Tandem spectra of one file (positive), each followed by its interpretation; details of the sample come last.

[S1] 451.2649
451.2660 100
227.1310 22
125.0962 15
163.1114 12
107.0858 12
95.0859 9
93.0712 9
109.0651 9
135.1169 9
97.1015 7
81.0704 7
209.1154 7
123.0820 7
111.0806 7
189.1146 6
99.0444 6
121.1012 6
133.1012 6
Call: By mass alone: 135.1169 C10H15+, 111.0806 C7H11O+, 109.0651 C7H9O+, 107.0858 C8H11+, 99.0444 C5H7O2+, 97.1015 C7H13+, 95.0859 C7H11+, 81.0704 C6H9+. Formula: undetermined. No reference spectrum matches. Retention time: 4.4 min.

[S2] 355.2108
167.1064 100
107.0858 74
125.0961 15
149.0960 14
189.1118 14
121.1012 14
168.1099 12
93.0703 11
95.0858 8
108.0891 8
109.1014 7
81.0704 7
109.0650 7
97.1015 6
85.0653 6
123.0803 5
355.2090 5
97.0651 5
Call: Ion C19H31O6+, likely [M+H]+ of C19H30O6; structure open. (p = 0.87). Retention time: 4.4 min.
Peak assignments: m/z 81.0704 C6H9+; m/z 85.0653 C5H9O+; m/z 93.0703 C7H9+; m/z 95.0858 C7H11+; m/z 97.0651 C6H9O+; m/z 97.1015 C7H13+; m/z 107.0858 C8H11+; m/z 109.0650 C7H9O+; m/z 109.1014 C8H13+; m/z 167.1064 C10H15O2+; m/z 189.1118 C9H17O4+; m/z 355.2090 C19H31O6+ (precursor)

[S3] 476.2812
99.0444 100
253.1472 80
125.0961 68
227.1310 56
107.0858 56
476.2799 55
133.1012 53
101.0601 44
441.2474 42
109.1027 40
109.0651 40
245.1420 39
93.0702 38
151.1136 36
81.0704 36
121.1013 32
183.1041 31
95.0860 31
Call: By mass alone: 109.0651 C7H9O+, 107.0858 C8H11+, 101.0601 C5H9O2+, 99.0444 C5H7O2+, 95.0860 C7H11+, 93.0702 C7H9+, 81.0704 C6H9+. Tentative formulas, best first: C27H42NO4S+ (score 0.31, explains 91%). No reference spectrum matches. Retention time: 4.4 min.

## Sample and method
Listed for the study as a whole: Homo sapiens, environmental samples
Instrument: Orbitrap (Q-Exactive)
Preparation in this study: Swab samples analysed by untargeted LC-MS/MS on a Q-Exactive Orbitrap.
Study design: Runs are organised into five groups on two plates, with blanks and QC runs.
Material: swab
